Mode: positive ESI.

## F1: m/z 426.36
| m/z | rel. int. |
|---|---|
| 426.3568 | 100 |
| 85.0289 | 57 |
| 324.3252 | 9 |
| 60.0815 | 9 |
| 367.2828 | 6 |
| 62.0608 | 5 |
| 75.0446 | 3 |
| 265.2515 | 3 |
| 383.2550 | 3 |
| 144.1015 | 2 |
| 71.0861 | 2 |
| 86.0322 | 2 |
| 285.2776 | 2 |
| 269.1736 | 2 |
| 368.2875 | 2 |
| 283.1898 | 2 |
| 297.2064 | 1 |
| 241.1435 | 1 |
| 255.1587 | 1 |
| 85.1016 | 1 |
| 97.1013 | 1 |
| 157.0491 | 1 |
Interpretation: Low-mass fragments fit 85.0289 C4H5O2+, 62.0608 C2H8NO+, 60.0815 C3H10N+. Possible markers: 85.0289 (the acylcarnitine marker). It comes off at 15.0 min.

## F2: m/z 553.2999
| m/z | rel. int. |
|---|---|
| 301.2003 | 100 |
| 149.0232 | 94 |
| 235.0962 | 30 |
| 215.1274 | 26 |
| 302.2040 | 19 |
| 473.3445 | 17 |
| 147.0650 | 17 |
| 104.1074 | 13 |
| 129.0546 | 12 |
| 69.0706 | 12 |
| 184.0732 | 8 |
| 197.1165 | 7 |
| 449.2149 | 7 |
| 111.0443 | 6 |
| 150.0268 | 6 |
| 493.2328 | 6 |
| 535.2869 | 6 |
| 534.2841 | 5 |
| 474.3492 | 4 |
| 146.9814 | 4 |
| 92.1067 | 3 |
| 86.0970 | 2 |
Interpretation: Low-mass fragments fit 111.0443 C6H7O2+, 104.1074 C5H14NO+, 69.0706 C5H9+. It comes off at 15.0 min.

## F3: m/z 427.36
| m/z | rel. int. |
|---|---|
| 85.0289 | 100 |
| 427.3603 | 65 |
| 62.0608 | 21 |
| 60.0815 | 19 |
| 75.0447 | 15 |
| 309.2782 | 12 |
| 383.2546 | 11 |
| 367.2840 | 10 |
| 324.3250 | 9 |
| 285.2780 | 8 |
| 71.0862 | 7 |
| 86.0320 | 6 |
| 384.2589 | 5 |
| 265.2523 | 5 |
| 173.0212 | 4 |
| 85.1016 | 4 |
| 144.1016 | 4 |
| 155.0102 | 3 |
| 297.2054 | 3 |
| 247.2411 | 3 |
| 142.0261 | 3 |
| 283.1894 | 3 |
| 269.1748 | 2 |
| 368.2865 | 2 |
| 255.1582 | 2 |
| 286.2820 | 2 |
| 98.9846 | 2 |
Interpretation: Ion formula C25H48NO4+; adduct and structure open. Class: Fatty Acyls. What was isolated is the M+1 isotope of that ion. It comes off at 15.1 min.

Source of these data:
Species: Theonella swinhoei
Instrument: Q Exactive
Preparation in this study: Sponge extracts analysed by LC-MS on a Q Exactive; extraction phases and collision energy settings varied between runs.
Run details: material: sponge tissue
Data set: Theonella swinhoei (white chemotype)
Accession: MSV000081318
